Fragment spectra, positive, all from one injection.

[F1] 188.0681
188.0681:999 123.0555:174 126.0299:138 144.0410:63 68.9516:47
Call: The ion is C9H11NNaO2+. Another ion of the same compound would help confirm this. Retention time: 4.0 min.

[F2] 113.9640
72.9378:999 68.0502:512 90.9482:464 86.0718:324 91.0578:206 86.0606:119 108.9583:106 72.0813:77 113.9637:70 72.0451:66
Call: Reads as iron adduct ion (FeC2H4NO+). (p = 0.97). Retention time: 4.0 min.

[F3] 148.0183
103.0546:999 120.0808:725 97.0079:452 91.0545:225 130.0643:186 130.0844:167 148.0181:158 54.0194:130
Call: No confident match or formula. Retention time: 4.0 min.

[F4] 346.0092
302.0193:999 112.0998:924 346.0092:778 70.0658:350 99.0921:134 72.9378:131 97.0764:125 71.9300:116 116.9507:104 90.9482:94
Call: Reads as iron adduct ion (FeC10H14N2O8+). (p = 0.67). Retention time: 4.0 min.

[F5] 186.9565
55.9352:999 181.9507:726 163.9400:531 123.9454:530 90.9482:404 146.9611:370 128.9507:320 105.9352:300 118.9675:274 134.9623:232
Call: Likely inorganic or metal-containing ion. (p = 0.80). Retention time: 4.0 min.

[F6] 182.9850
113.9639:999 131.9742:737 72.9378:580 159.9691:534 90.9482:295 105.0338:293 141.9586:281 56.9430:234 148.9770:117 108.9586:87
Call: Likely inorganic or metal-containing ion. A better scan would help confirm this. (p = 0.73). Retention time: 4.0 min.

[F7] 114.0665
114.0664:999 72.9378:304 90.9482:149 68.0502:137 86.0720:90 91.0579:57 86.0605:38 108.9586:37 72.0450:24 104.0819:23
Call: Best ion formula, uncertain: C4H8N3O+. Retention time: 4.0 min.

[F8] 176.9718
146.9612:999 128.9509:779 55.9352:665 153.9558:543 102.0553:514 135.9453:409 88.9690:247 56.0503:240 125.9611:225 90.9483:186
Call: Likely inorganic or metal-containing ion. (p = 0.80). Retention time: 4.0 min.

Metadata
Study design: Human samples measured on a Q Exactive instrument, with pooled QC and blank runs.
Sample: run type: pooled QC; method: Q Exactive
Title: data grenoble-08-06-2020-blabla
MassIVE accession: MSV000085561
